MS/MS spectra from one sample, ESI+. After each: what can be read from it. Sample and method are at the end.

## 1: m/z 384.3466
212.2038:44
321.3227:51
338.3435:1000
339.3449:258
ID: Best ion formula, uncertain: C23H46NO3+. A better scan would help confirm this. RT 7.7 min.

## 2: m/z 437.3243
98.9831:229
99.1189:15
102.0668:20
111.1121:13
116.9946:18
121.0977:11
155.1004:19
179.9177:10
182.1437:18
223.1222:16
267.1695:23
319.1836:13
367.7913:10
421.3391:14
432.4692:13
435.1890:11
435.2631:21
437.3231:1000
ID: Best ion formula, uncertain: C24H46NaO5+. Another ion of the same compound would help confirm this. Estimated probability 0.67. RT 7.7 min.

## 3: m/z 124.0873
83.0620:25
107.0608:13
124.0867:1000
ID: Best ion formula, uncertain: C6H10N3+. A better scan would help confirm this. RT 7.7 min.

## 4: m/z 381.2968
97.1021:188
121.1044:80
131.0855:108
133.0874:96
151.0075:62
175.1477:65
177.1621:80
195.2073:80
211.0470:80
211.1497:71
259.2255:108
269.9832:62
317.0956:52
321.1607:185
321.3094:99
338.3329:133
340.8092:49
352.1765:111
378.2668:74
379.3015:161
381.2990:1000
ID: Best ion formula, uncertain: C21H42NaO4+. A better scan would help confirm this. RT 7.8 min.

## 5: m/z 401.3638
109.1009:1000 C8H13+
110.1048:62
127.1137:185
128.1144:56
365.3394:174 C24H45O2+ (2 H2O lost)
ID: Best ion formula, uncertain: C24H49O4+. Another ion of the same compound would help confirm this. Estimated probability 0.83. RT 7.8 min.

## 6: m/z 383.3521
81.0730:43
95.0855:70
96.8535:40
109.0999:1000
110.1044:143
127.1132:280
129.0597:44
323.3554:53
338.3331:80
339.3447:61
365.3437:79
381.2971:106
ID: The ion is C24H47O3+. A better scan would help confirm this. RT 7.8 min.

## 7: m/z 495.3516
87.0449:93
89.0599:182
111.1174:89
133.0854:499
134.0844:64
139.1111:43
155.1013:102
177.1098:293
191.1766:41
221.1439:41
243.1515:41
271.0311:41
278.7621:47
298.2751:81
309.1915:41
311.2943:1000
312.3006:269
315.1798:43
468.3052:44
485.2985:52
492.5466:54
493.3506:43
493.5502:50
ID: Low-mass fragments fit 111.1174 C8H15+, 89.0599 C4H9O2+, 87.0449 C4H7O2+. Commonly read as 89.0599 (polyethylene glycol unit), though other structures fit. RT 7.8 min.

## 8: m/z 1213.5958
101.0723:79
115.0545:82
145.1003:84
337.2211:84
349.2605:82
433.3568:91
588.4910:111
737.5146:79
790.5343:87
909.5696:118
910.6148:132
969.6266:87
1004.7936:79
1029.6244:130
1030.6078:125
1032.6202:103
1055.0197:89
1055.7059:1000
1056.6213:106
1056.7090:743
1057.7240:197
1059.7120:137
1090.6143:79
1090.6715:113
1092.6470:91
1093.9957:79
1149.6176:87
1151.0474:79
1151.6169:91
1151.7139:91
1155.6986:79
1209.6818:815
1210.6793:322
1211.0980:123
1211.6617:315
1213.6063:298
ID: Low-mass fragments fit 145.1003 C11H13+, 115.0545 C9H7+. RT 7.8 min.

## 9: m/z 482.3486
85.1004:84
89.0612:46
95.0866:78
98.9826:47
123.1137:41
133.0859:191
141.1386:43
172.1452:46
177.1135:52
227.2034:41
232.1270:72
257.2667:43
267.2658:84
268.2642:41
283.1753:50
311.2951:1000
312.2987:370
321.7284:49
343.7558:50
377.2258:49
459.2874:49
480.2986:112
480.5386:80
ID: Low-mass fragments fit 133.0859 C6H13O3+, 85.1004 C6H13+. Commonly read as 133.0859 (polyethylene glycol unit), though other structures fit. RT 7.9 min.

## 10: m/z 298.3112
97.1008:14 C7H13+
110.0706:18
130.1218:15 C7H16NO+ (C12H24 lost)
141.1340:13
142.1251:16
186.1808:15
187.1106:15
191.1598:12
197.0784:16
233.1859:11
256.2618:249 C16H34NO+ (C3H6 lost)
257.2565:20
258.2734:14
267.1149:13
298.3092:1000 C19H40NO+ (precursor)
ID: Likely formula C19H39NO ([M+H]+, ion C19H40NO+). A better scan would help confirm this. Estimated probability 0.92. RT 7.9 min.

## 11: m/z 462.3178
87.0455:51
89.0598:109
95.0885:102
123.1166:174 C9H15+
133.0748:58
134.0885:44
144.0802:66
167.1770:43
177.1119:97
188.1063:110 C12H14NO+
210.1231:59
223.0603:44 C11H11O5+
236.0740:53
239.1501:79
247.1729:43
267.2751:86
268.2766:79
311.1379:54
311.2938:1000 C20H39O2+ (C7H5NO3 lost)
312.3015:419
375.3699:49
383.3215:44
413.2479:64
437.2236:92
ID: Best ion formula, uncertain: C27H44NO5+. A better scan would help confirm this. Estimated probability 0.80. RT 7.9 min.
Possible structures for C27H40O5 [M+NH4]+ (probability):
- CC1CCC2(OC1)OC1CC3C4CCC5CC(O)CCC5(C)C4C(=O)C(=O)C3(C)C1C2C: 0.10
- CC1COC2(OC3CC4C5CCC6CC(O)CCC6(C)C5CC(=O)C4(C)C3C2C)C(=O)C1: 0.07
- Nummularogenin, CC1CCC2(OC1)OC1CC3C4CCC5CC(O)C(=O)CC5(C)C4CC(=O)C3(C)C1C2C: 0.03
- not listed: 0.80

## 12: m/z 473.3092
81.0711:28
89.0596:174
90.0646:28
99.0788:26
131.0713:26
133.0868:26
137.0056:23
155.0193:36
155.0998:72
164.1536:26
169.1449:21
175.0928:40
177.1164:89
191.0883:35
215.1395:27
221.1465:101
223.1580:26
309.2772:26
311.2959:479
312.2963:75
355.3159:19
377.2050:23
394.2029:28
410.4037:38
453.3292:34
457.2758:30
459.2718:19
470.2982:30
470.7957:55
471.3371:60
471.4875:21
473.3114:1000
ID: Best ion formula, uncertain: C25H45O8+. A better scan would help confirm this. RT 7.9 min.

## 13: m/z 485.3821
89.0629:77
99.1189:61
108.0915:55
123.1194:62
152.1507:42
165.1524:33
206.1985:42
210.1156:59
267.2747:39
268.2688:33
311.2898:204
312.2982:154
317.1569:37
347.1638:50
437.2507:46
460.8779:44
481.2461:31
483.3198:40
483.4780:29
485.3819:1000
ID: Best ion formula, uncertain: C28H53O6+. A better scan would help confirm this. RT 7.9 min.

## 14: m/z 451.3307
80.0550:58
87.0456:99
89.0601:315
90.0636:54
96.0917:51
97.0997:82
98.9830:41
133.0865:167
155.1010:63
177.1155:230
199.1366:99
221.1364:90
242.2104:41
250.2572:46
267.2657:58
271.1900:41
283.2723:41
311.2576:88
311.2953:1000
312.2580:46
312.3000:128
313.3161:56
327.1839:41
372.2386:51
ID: Low-mass fragments fit 133.0865 C6H13O3+, 89.0601 C4H9O2+. Commonly read as 133.0865 (polyethylene glycol unit), 89.0601 (polyethylene glycol unit), though other structures fit. RT 7.9 min.

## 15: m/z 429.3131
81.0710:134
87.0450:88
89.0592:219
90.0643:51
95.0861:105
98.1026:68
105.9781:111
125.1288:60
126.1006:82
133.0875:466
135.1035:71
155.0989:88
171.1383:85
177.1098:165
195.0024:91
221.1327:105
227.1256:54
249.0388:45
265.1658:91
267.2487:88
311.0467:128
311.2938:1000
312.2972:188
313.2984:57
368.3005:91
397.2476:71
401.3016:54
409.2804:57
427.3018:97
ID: Low-mass fragments fit 171.1383 C10H19O2+, 95.0861 C7H11+, 89.0592 C4H9O2+. Commonly read as 89.0592 (polyethylene glycol unit), though other structures fit. RT 7.9 min.

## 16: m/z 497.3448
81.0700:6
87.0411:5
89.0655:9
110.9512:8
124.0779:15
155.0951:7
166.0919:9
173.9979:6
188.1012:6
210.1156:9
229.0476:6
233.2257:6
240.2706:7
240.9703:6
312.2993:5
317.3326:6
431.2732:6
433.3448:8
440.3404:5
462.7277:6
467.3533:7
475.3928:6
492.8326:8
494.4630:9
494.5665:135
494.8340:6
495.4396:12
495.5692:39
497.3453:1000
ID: Best ion formula, uncertain: C28H49O7+. A better scan would help confirm this. RT 8.0 min.

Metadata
Organism or sample type: Homo sapiens
Instrument: maXis
Study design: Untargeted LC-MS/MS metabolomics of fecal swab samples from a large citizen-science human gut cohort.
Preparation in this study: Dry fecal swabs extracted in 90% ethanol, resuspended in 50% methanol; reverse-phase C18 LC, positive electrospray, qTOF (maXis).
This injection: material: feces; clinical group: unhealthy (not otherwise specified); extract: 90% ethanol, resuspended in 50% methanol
Dataset: AmericanGut3K dataset
Repository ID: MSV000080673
